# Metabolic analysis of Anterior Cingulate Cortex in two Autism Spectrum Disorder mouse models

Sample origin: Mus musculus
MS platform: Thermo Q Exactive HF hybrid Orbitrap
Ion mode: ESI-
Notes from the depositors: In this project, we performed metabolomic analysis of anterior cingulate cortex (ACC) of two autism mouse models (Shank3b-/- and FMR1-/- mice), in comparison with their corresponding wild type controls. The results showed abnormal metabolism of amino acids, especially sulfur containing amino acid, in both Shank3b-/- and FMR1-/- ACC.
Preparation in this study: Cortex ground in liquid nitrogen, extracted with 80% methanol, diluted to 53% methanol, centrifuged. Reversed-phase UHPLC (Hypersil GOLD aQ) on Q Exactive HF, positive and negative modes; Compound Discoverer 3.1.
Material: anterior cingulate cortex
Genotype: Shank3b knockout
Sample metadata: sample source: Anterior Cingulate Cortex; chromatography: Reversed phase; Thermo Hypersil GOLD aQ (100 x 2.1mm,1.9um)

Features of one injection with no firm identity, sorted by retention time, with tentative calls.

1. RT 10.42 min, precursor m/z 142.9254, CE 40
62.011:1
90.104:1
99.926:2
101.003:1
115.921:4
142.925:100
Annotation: Best ion formula, uncertain: C3BrN2-. A better scan would help confirm this.

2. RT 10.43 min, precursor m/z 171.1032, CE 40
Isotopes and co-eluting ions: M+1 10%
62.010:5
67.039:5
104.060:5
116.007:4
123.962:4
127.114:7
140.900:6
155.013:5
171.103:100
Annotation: Best ion formula, uncertain: C9H15O3-.

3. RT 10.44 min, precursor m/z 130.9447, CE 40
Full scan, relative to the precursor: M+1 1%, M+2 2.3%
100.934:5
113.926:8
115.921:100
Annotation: Reads as inorganic or metal-containing ion.

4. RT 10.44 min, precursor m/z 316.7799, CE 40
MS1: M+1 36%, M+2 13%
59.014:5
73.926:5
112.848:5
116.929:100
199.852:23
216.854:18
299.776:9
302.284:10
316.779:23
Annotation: Reads as inorganic or metal-containing ion.

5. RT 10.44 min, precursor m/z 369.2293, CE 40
59.014:86 C2H3O2-
115.979:12
133.075:12
149.136:13
180.151:14
369.230:100 C20H33O6- (precursor)
Annotation: Best ion formula, uncertain: C20H33O6-. The spectrum may be mixed.
Possible structures for C19H32O4 [M+HCOO]- (probability): 1-Acetoxy-2-hydroxy-16-heptadecyn-4-one, C#CCCCCCCCCCCCC(=O)CC(O)COC(C)=O 0.30 | not listed 0.70

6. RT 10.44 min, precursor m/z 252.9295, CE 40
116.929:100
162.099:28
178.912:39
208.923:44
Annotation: Reads as inorganic or metal-containing ion. The spectrum may be mixed.

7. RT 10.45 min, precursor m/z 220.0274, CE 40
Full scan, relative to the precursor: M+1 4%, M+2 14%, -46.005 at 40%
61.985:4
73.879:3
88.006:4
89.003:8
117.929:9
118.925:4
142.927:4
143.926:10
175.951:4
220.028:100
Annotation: Reads as inorganic or metal-containing ion. A better scan would help confirm this.

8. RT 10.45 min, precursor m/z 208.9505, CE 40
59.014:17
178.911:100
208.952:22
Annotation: Reads as inorganic or metal-containing ion. A better scan would help confirm this. The spectrum may be mixed.

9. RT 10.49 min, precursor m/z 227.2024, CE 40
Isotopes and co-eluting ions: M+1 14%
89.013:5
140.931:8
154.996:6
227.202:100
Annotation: Ion formula C14H27O2-; adduct and structure open.

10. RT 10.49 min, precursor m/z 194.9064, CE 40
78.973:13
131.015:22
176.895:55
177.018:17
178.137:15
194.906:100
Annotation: Reads as inorganic or metal-containing ion. A better scan would help confirm this.

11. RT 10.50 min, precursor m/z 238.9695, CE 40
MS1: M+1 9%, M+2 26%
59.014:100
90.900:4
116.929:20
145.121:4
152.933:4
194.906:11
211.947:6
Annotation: Formula candidates: C6H7O6S2- (46% of fragment height).

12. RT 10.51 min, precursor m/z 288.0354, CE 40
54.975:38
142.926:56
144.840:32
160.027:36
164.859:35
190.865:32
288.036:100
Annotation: Reads as inorganic or metal-containing ion.

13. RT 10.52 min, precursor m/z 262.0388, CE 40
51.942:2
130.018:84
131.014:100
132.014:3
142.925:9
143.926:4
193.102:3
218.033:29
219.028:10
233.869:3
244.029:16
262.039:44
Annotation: Reads as metal adduct ion.

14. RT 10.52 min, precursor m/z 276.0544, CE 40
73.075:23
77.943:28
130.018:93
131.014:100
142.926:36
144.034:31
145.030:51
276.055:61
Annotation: Formula candidates: C13H11ClN3O2- (67% of fragment height).

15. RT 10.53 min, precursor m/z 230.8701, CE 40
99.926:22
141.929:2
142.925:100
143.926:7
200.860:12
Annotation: Reads as inorganic or metal-containing ion. The spectrum may be mixed.
